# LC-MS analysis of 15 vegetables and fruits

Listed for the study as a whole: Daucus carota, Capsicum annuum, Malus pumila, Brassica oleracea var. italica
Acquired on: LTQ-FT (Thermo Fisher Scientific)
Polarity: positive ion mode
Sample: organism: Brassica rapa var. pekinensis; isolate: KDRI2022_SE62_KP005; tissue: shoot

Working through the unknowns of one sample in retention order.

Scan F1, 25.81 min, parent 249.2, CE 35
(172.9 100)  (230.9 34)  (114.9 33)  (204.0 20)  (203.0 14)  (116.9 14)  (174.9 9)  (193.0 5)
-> Ion formula probably C13H29O4+. This spectrum alone may not be enough to confirm it.

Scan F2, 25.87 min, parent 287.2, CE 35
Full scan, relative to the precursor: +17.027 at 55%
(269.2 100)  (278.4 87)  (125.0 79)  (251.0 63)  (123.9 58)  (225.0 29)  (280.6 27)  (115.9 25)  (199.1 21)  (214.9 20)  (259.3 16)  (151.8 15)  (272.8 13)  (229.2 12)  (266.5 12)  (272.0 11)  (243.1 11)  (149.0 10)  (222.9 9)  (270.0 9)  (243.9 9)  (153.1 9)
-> Ion formula probably C16H31O4+. This spectrum alone may not be enough to confirm it.

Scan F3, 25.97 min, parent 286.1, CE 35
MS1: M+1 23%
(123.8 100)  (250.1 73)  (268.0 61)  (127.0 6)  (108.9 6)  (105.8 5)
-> Ion formula probably C12H16NO7+. This spectrum alone may not be enough to confirm it.

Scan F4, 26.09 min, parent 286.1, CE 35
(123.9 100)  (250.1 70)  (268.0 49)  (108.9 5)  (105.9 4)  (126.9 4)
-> Ion formula probably C12H16NO7+. This spectrum alone may not be enough to confirm it.

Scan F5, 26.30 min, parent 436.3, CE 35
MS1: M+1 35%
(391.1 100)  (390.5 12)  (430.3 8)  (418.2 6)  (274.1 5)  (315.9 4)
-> Ion formula probably C26H46NO4+. This spectrum alone may not be enough to confirm it.

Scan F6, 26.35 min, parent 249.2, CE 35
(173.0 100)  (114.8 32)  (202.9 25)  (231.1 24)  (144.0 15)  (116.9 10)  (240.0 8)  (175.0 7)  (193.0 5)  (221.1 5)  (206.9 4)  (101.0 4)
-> Ion formula probably C13H29O4+. This spectrum alone may not be enough to confirm it.

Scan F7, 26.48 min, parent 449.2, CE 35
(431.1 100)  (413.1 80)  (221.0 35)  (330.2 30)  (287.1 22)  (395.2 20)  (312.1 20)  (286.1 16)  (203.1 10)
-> Ion formula probably C18H33N4O9+. This spectrum alone may not be enough to confirm it.

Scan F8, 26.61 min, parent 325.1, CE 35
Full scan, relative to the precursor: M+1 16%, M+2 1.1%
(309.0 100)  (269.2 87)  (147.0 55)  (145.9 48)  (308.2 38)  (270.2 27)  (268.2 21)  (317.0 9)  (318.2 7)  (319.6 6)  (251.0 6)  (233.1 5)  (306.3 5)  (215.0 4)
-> Ion formula probably C15H21N2O6+. This spectrum alone may not be enough to confirm it.

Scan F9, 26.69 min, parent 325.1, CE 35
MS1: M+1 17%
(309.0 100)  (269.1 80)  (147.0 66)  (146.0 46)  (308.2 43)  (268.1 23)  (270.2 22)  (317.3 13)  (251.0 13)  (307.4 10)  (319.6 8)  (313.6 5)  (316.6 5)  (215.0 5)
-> Ion formula probably C15H21N2O6+. This spectrum alone may not be enough to confirm it.

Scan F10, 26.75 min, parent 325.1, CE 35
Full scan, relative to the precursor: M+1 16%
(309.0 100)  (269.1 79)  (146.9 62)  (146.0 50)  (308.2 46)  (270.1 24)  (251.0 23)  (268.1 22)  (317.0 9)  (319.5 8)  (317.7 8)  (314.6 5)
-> Ion formula probably C15H21N2O6+. This spectrum alone may not be enough to confirm it.

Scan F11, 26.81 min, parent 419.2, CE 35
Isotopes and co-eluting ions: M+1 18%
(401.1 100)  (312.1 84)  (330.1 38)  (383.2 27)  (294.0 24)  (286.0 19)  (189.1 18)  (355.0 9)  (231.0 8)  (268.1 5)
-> Ion formula probably C17H31N4O8+. This spectrum alone may not be enough to confirm it.

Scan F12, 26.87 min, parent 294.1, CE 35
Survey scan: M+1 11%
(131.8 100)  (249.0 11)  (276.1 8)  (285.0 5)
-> Ion formula probably C11H20NO6S+. This spectrum alone may not be enough to confirm it.

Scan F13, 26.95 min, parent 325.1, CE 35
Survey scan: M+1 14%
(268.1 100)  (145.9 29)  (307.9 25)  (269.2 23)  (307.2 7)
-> Ion formula probably C15H21N2O6+. This spectrum alone may not be enough to confirm it.

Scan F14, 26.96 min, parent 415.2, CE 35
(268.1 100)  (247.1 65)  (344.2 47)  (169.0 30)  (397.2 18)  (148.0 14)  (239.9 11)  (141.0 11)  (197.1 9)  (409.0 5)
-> Ion formula probably C18H31N4O7+. This spectrum alone may not be enough to confirm it.

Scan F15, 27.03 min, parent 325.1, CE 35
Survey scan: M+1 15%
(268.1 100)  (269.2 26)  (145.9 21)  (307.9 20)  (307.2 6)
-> Ion formula probably C15H21N2O6+. This spectrum alone may not be enough to confirm it.

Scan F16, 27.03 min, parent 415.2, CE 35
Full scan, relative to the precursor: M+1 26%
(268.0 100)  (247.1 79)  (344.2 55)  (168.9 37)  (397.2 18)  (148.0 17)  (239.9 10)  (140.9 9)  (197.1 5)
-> Ion formula probably C18H31N4O7+. This spectrum alone may not be enough to confirm it.

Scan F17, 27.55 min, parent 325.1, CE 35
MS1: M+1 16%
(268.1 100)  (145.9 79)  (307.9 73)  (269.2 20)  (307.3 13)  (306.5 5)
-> Ion formula probably C15H21N2O6+. This spectrum alone may not be enough to confirm it.

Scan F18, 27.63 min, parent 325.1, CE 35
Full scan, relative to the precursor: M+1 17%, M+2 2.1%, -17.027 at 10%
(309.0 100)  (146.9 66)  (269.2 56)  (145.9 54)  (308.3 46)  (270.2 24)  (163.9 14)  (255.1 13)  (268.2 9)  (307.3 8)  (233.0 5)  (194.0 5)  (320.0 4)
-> Ion formula probably C15H21N2O6+. This spectrum alone may not be enough to confirm it.

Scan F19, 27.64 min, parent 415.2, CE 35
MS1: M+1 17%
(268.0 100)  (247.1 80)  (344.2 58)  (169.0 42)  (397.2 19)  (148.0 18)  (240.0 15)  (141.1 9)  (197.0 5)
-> Ion formula probably C18H31N4O7+. This spectrum alone may not be enough to confirm it.

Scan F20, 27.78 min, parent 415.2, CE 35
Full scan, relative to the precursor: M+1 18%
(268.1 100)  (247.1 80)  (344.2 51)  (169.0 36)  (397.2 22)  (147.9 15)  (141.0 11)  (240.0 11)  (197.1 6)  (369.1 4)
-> Ion formula probably C18H31N4O7+. This spectrum alone may not be enough to confirm it.

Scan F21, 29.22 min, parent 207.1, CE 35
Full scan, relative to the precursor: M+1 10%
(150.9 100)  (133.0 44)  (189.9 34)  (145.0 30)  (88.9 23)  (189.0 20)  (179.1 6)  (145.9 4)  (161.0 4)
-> Ion formula probably C11H15N2O2+. This spectrum alone may not be enough to confirm it.

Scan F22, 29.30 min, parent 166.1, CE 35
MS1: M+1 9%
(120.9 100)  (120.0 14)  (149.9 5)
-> Ion formula probably C9H12NO2+. This spectrum alone may not be enough to confirm it.
